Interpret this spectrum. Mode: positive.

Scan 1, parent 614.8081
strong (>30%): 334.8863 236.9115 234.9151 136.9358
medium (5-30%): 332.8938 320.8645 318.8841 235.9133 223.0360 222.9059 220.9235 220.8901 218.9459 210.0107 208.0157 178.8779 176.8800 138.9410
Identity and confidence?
Reads as inorganic or metal-containing ion. (p = 0.65). Elutes at 260 s.

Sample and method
Source: Homo sapiens
Acquired on: ABI Sciex 6600 TripleTOF
Run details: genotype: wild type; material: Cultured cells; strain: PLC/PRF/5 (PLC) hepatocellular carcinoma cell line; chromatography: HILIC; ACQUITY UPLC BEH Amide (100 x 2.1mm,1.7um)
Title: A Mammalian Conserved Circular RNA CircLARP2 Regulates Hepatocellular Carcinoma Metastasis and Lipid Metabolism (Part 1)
